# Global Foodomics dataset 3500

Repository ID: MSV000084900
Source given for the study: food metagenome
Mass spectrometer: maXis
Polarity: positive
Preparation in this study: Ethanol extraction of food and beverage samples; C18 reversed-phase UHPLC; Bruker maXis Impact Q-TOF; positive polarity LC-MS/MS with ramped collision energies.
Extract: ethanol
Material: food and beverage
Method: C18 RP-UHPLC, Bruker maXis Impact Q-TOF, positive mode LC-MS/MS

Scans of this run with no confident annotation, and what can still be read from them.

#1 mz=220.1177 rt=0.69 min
70.066 13 C4H8N+
84.046 4
84.082 7 C5H10N+
86.097 8 C5H12N+
91.054 10 C7H7+
103.054 13 C8H7+
110.072 12
112.089 6
116.071 5 C5H10NO2+
120.080 100
124.078 5
130.097 5
136.076 12 C8H10NO+ (loss of CH8O4)
142.087 4 C7H12NO2+ (loss of C2H6O3)
156.079 11
175.119 5
185.115 4
202.109 5 C9H16NO4+ (loss of H2O)
Result: Tentatively pantothenic acid, CC(C)(CO)C(O)C(=O)NCCC(=O)O or a related isomer (C9H17NO5, [M+H]+). A better scan would help confirm this.
Candidates for C9H17NO5 [M+H]+, with the chance of each: pantothenic acid, CC(C)(CO)C(O)C(=O)NCCC(=O)O: 0.35; not listed: 0.65

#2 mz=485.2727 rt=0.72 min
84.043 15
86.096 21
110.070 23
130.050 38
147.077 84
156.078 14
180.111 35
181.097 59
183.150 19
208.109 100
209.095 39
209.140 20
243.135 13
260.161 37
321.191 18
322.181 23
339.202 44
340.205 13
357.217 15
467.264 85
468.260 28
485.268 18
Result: Neutral losses: H2O to 467.264. By mass alone: 86.096 C5H12N+. Commonly read as 86.096 (leucine or isoleucine immonium), though other structures fit. Tentative formulas, best first: C26H37N4O5+, score 0.10. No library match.

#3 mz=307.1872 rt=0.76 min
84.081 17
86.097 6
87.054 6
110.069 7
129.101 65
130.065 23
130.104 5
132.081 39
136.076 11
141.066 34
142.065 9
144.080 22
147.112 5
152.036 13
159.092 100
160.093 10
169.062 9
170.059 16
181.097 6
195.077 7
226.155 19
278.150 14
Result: By mass alone: 87.054 C3H7N2O+, 86.097 C5H12N+, 84.081 C5H10N+. Commonly read as 84.081 (lysine or pipecolate immonium), though other structures fit. Tentative formulas, best first: C14H23N6O2+, score 0.11. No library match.

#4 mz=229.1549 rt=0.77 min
69.071 7 C5H9+
70.066 27 C4H8N+
84.080 7 C5H10N+
85.028 66 C4H5O2+
86.097 100 C5H12N+
87.100 3
110.071 11
116.068 10
118.089 4
129.102 5
144.102 13 C7H14NO2+ (loss of C4H7NO)
156.079 3
173.077 4
Result: Ion formula C11H21N2O3+; adduct and structure open. A better scan would help confirm this.

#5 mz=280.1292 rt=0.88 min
84.082 3
91.053 4
103.054 4
120.080 100
121.085 12
129.100 4
172.075 6 C11H10NO+
175.086 8 C10H11N2O+
177.102 14 C10H13N2O+
182.059 5 C12H8NO+ (loss of CH10N2O3)
200.070 14 C12H10NO2+ (loss of CH8N2O2)
Result: [M+H]+ of C13H17N3O4; probably asparaginyl-phenylalanine, NC(=O)CC(N)C(=O)NC(Cc1ccccc1)C(=O)O or a near isomer. Likely class: Carboxylic acids and derivatives.
Candidates for C13H17N3O4 [M+H]+, with the chance of each: asparaginyl-phenylalanine, NC(=O)CC(N)C(=O)NC(Cc1ccccc1)C(=O)O: 0.35; not listed: 0.65

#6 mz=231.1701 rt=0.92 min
70.066 10 C4H8N+
72.081 32 C4H10N+
84.082 10 C5H10N+
85.028 4 C4H5O2+
86.097 100 C5H12N+
110.073 31
116.070 80 C5H10NO2+
117.072 5
118.062 5
120.082 11
132.102 6 C6H14NO2+ (loss of C5H9NO)
156.073 4
Result: Tentatively H-Ile-Val-OH, CCC(C)C(N)C(=O)NC(C(=O)O)C(C)C or a related isomer (C11H22N2O3, [M+H]+). Likely class: Carboxylic acids and derivatives.
Candidates for C11H22N2O3 [M+H]+, with the chance of each: H-Ile-Val-OH, CCC(C)C(N)C(=O)NC(C(=O)O)C(C)C: 0.11; Leucylvaline, CC(C)CC(N)C(=O)NC(C(=O)O)C(C)C: 0.09; not listed: 0.80

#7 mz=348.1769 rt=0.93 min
84.045 18 C4H6NO+
86.097 17 C5H12N+
102.055 34 C4H8NO2+
110.072 14
120.081 13
126.055 71 C6H8NO2+
129.064 11 C5H9N2O2+
129.103 17
132.102 33 C6H14NO2+
136.074 33 C8H10NO+
137.047 15
137.079 9
144.065 42 C6H10NO3+
154.049 41 C7H8NO3+
171.075 35 C7H11N2O3+
173.127 14 C8H17N2O2+
183.112 10 C9H15N2O2+
189.086 100 C7H13N2O4+
197.128 17 C10H17N2O2+
201.124 9 C9H17N2O3+
217.082 18 C8H13N2O5+
243.134 22 C11H19N2O4+
Result: Tentatively Ser-Glu-Ile, CCC(C)C(NC(=O)C(CCC(=O)O)NC(=O)C(N)CO)C(=O)O or a related isomer (C14H25N3O7, [M+H]+).
Candidates for C14H25N3O7 [M+H]+, with the chance of each: Ser-Glu-Leu, CC(C)CC(NC(=O)C(CCC(=O)O)NC(=O)C(N)CO)C(=O)O: 0.12; Ser-Glu-Ile, CCC(C)C(NC(=O)C(CCC(=O)O)NC(=O)C(N)CO)C(=O)O: 0.10; not listed: 0.78

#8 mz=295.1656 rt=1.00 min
84.045 7 C4H6NO+
84.082 11 C5H10N+
86.097 100 C5H12N+
87.100 4
91.052 4
110.070 15
119.048 9 C8H7O+
120.081 59
123.044 12 C7H7O2+
129.102 10
136.076 65 C8H10NO+
137.079 5
141.100 4
147.044 9 C9H7O2+
156.075 6
162.057 4
165.054 24 C9H9O3+
166.086 17 C9H12NO2+
173.131 5 C13H17+
182.079 13 C9H12NO3+
230.133 4
231.113 4 C13H15N2O2+ (loss of C2H8O2)
Result: Tentatively H-Leu-Tyr-OH, CC(C)CC(N)C(=O)NC(Cc1ccc(O)cc1)C(=O)O or a related isomer (C15H22N2O4, [M+H]+).
Candidates for C15H22N2O4 [M+H]+, with the chance of each: H-Leu-Tyr-OH, CC(C)CC(N)C(=O)NC(Cc1ccc(O)cc1)C(=O)O: 0.56; Ile-Tyr, CCC(C)C(N)C(=O)NC(Cc1ccc(O)cc1)C(=O)O: 0.09; not listed: 0.35

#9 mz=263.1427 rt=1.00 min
69.071 15 C5H9+
84.045 42 C4H6NO+
84.082 11 C5H10N+
86.097 100 C5H12N+
87.095 7
104.052 16 C4H10NS+
110.072 13
120.080 30
129.101 11
130.050 12 C5H8NO3+
130.065 10 C9H8N+
132.081 23 C9H10N+
132.100 7 C6H14NO2+
133.032 31 C5H9O2S+
142.060 8
144.080 28 C10H10N+
146.061 11
150.058 24 C5H12NO2S+
159.091 36 C10H11N2+
170.057 12
170.118 8 C9H16NO2+ (loss of C2H7NOS)
198.115 10
Result: Tentatively Leu-met, CSCCC(NC(=O)C(N)CC(C)C)C(=O)O or a related isomer (C11H22N2O3S, [M+H]+). Likely class: Carboxylic acids and derivatives.

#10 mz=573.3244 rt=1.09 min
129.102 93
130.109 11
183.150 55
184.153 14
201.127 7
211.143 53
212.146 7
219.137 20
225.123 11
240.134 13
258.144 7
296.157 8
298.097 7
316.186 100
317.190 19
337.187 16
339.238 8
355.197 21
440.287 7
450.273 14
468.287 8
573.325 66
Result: Formula: undetermined. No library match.

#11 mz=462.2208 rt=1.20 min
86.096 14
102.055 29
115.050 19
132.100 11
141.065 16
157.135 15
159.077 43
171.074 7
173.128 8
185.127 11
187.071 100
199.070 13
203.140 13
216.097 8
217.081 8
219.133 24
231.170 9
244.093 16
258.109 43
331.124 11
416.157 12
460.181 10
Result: By mass alone: 102.055 C4H8NO2+, 86.096 C5H12N+. Formula: undetermined. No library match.

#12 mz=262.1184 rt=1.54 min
84.081 12 C5H10N+
86.097 5 C5H12N+
91.054 12 C7H7+
103.055 6 C8H7+
110.071 22 C5H8N3+
118.067 12
120.081 32
129.102 12
130.066 26 C9H8N+
132.082 34 C9H10N+
136.073 8 C3H10N3O3+
143.071 9 C7H11O3+
144.081 32 C10H10N+
146.060 97 C9H8NO+
147.059 12
156.074 11
159.093 23 C10H11N2+
170.059 32 C11H8NO+ (loss of C2H8N2O2)
171.091 6 C11H11N2+ (loss of C2H5NO3)
181.077 5 C12H9N2+ (loss of CH7NO3)
188.071 100 C11H10NO2+ (loss of C2H6N2O)
189.075 13
Result: [M+H]+ of C13H15N3O3; probably Glycyl-tryptophan, NCC(=O)NC(Cc1c[nH]c2ccccc12)C(=O)O or a near isomer. Likely class: Carboxylic acids and derivatives.
Candidates for C13H15N3O3 [M+H]+, with the chance of each: Glycyl-tryptophan, NCC(=O)NC(Cc1c[nH]c2ccccc12)C(=O)O: 0.71; not listed: 0.29

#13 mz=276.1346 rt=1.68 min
84.045 3
86.097 3
118.067 12
130.065 8 C9H8N+
132.080 11 C9H10N+
142.064 4 C10H8N+
144.042 3
144.082 18 C10H10N+
146.059 63 C9H8NO+
147.062 8
149.071 4
158.082 8 C7H12NO3+
159.092 13 C10H11N2+
170.059 15 C11H8NO+
176.093 3
188.071 100 C11H10NO2+ (loss of C3H8N2O)
189.074 14
205.097 5 C11H13N2O2+ (loss of C3H5NO)
Result: [M+H]+ of C14H17N3O3; probably Alanyl-tryptophan, CC(N)C(=O)NC(Cc1c[nH]c2ccccc12)C(=O)O or a near isomer. Likely class: Carboxylic acids and derivatives.
Candidates for C14H17N3O3 [M+H]+, with the chance of each: Alanyl-tryptophan, CC(N)C(=O)NC(Cc1c[nH]c2ccccc12)C(=O)O: 0.71; not listed: 0.29

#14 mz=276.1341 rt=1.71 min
84.079 4
86.100 5
110.070 5 C5H8N3+
118.067 12
129.102 8
130.067 10
132.082 10 C9H10N+
143.071 5 C7H11O3+
144.080 18 C10H10N+
146.061 74 C9H8NO+
147.063 11
158.085 4
159.092 20 C10H11N2+
160.072 4
170.060 13 C11H8NO+
188.070 100 C11H10NO2+ (loss of C3H8N2O)
189.072 16
205.098 8 C11H13N2O2+ (loss of C3H5NO)
Result: [M+H]+ of C14H17N3O3; probably Alanyl-tryptophan, CC(N)C(=O)NC(Cc1c[nH]c2ccccc12)C(=O)O or a near isomer.
Candidates for C14H17N3O3 [M+H]+, with the chance of each: Alanyl-tryptophan, CC(N)C(=O)NC(Cc1c[nH]c2ccccc12)C(=O)O: 0.71; not listed: 0.29

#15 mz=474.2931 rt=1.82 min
72.082 15 C4H10N+
86.096 7 C5H12N+
129.102 8
143.118 84 C7H15N2O+
144.116 8
155.078 6
169.133 16 C9H17N2O+
171.112 100 C8H15N2O2+
171.150 25 C9H19N2O+
172.120 6 C6H14N5O+
172.152 5
173.131 4 C13H17+
187.109 10
197.131 11 C15H17+
199.145 10 C10H19N2O2+
201.123 7 C9H17N2O3+
205.116 14
217.114 5
226.163 4 C10H20N5O+
270.180 31 C13H24N3O3+
271.190 4 C15H27O4+
272.159 16
Result: Likely formula C21H39N5O7 ([M+H]+, ion C21H40N5O7+).
